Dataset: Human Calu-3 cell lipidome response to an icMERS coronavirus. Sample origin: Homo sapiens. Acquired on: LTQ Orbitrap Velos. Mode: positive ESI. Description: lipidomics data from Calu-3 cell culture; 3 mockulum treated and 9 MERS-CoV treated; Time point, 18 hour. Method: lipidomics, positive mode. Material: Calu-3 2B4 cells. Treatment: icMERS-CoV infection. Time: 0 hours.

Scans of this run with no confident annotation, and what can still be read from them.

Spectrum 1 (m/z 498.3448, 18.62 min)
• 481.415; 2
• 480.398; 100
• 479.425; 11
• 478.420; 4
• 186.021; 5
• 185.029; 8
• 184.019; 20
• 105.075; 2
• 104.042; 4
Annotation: Ion formula probably C24H51NO7P+. The selected precursor is its M+2 isotope peak.

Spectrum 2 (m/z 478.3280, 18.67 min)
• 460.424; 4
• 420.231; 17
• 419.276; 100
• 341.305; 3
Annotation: Composition C24H49NO6P+; not identified further. This scan alone may not settle the call.

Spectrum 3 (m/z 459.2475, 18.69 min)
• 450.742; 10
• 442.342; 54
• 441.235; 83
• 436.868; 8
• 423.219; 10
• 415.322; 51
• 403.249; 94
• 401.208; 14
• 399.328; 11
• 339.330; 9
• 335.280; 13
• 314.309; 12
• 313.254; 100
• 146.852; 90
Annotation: Ion formula probably C25H35N2O6+.

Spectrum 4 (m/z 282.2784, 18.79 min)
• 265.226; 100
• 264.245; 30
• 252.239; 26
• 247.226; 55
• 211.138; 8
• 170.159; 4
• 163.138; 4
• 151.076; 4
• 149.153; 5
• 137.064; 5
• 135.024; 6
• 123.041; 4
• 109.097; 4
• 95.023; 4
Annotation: Ion formula probably C18H36NO+. Much of the strong signal is not assigned to this ion.

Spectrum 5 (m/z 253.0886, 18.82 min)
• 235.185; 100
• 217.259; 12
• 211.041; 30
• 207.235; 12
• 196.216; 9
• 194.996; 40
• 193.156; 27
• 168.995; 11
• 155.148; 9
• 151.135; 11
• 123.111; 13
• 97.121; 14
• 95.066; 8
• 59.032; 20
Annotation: Mass differences fit C3H6 to 211.041.

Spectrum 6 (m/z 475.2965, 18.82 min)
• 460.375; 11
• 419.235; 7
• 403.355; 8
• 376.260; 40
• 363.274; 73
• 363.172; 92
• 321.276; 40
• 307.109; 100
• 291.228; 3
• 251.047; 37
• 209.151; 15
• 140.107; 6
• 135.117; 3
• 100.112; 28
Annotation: Ion formula probably C28H44O4P+. Likely class: Organic phosphoric acids and derivatives.
Annotated peaks: 251.047 C12H12O4P+; 307.109 C16H20O4P+ (loss of C12H24); 363.172 C20H28O4P+ (loss of C8H16); 419.235 C24H36O4P+ (loss of C4H8)
Possible structures for C28H43O4P [M+H]+ (probability): bis(2,4-ditert-butylphenyl) hydrogen phosphate, CC(C)(C)c1ccc(OP(=O)(O)Oc2ccc(C(C)(C)C)cc2C(C)(C)C)c(C(C)(C)C)c1 (22%); CC(C)(C)CC(C)(C)c1ccc(OP(=O)(O)Oc2ccc(C(C)(C)CC(C)(C)C)cc2)cc1 (14%); something else (64%)

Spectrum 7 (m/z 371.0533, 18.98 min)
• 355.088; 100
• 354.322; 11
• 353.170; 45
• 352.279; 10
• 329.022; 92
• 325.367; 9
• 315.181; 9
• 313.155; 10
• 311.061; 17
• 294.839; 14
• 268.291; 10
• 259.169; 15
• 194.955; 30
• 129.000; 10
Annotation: Likely metal adduct ion. This scan alone may not settle the call.

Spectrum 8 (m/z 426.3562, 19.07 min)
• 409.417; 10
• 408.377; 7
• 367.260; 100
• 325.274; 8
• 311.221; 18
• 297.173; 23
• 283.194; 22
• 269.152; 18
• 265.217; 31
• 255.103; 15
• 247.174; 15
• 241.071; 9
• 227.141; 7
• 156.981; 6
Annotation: Ion formula probably C25H48NO4+. Much of the strong signal is not assigned to this ion.

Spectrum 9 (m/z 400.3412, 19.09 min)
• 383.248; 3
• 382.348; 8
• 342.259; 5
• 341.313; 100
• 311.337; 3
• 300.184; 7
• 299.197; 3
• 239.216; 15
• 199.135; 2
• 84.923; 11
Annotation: Ion formula probably C23H46NO4+. Much of the strong signal is not assigned to this ion.

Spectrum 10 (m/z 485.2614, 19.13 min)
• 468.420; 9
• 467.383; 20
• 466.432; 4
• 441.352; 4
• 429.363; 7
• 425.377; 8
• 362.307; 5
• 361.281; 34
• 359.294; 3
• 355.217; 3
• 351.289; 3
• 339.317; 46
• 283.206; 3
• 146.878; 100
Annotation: Ion formula probably C23H43NaO7P+. This scan alone may not settle the call. Much of the strong signal is not assigned to this ion.

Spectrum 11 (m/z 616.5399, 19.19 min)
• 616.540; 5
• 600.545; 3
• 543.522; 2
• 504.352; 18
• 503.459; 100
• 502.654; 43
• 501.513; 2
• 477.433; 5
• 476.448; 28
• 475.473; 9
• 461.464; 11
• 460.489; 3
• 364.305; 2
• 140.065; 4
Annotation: Likely inorganic or metal-containing ion. This scan alone may not settle the call.

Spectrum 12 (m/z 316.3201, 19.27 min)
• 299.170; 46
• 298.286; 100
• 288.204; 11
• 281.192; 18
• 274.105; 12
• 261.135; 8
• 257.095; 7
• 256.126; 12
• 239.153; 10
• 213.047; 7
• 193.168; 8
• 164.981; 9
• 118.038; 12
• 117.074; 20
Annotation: Composition C19H42NO2+; not identified further.

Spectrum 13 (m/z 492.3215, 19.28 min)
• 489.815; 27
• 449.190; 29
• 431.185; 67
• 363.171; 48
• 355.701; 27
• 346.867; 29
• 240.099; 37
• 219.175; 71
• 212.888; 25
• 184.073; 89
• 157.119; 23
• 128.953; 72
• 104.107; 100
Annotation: Ion formula probably C28H47NO4P+. This ion alone may not settle the call.

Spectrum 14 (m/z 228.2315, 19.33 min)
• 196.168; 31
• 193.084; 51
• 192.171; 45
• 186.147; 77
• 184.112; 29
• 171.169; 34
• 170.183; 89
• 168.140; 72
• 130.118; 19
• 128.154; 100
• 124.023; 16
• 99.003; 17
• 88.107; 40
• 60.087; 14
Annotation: Ion formula probably C14H30NO+. This scan alone may not settle the call. Much of the strong signal is not assigned to this ion.

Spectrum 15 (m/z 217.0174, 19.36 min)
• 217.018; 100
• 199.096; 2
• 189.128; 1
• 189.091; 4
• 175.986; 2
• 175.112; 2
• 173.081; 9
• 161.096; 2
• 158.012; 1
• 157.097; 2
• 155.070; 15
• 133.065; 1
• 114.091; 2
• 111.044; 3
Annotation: By mass alone: 111.044 C6H7O2+.
